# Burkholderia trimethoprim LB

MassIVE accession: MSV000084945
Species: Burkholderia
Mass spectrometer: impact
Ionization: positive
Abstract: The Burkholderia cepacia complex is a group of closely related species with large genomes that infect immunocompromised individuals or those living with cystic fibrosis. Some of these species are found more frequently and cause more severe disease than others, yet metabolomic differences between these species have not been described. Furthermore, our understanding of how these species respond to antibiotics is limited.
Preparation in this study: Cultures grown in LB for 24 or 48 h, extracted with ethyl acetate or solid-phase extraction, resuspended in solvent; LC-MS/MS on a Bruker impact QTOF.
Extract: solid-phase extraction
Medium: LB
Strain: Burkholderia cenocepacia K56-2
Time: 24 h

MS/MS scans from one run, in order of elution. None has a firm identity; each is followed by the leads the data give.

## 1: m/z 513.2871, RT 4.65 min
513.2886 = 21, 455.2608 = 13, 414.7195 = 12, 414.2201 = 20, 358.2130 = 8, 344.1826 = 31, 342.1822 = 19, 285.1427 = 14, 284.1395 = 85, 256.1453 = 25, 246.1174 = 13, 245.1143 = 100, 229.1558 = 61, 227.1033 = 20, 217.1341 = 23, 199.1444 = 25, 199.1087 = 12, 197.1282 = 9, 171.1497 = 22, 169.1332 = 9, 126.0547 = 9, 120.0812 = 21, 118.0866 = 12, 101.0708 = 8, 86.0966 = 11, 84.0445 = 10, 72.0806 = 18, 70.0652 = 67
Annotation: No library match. Formula: undetermined. Small ions: 171.1497 C9H19N2O+, 126.0547 C6H8NO2+, 118.0866 C5H12NO2+, 101.0708 C4H9N2O+, 86.0966 C5H12N+, 84.0445 C4H6NO+, 72.0806 C4H10N+, 70.0652 C4H8N+.

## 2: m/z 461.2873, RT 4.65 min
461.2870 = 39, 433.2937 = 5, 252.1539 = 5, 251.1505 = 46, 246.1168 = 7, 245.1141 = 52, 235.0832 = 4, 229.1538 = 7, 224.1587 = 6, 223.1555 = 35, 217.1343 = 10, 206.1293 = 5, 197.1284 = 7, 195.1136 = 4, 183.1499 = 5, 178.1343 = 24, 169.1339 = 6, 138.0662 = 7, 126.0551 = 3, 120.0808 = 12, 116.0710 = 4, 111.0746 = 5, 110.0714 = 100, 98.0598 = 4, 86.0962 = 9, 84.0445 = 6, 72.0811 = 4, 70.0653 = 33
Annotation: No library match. Formula: undetermined. Small ions: 169.1339 C9H17N2O+, 86.0962 C5H12N+, 84.0445 C4H6NO+, 70.0653 C4H8N+.

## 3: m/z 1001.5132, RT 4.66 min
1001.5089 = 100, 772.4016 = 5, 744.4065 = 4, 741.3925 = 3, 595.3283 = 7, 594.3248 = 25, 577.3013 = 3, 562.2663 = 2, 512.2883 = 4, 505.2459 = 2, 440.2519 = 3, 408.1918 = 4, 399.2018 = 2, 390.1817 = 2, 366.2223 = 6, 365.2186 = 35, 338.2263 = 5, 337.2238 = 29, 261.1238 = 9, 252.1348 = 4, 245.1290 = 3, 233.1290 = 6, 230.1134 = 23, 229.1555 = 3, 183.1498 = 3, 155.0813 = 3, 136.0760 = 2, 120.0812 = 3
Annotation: Tentatively CCC(C)C(NC(=O)C1CCCN1C(=O)CNC(=O)C1CCCN1C(=O)C(Cc1ccccc1)NC(=O)C1CCCN1C(=O)C(N)Cc1ccc(O)cc1)C(=O)N1CCCC1C(=O)NC(CC(N)=O)C(=O)O or a related isomer (C50H68N10O12, [M+H]+). Class: Carboxylic acids and derivatives. Confidence 0.51.
Annotated peaks: 136.0760 C8H10NO+; 155.0813 C7H11N2O2+; 233.1290 C13H17N2O2+; 245.1290 C14H17N2O2+; 252.1348 C12H18N3O3+; 261.1238 C14H17N2O3+; 337.2238 C17H29N4O3+; 1001.5089 C50H69N10O12+ (precursor)
Candidates for C50H68N10O12 [M+H]+, with the chance of each: CCC(C)C(NC(=O)C1CCCN1C(=O)CNC(=O)C1CCCN1C(=O)C(Cc1ccccc1)NC(=O)C1CCCN1C(=O)C(N)Cc1ccc(O)cc1)C(=O)N1CCCC1C(=O)NC(CC(N)=O)C(=O)O 38%; something else 62%
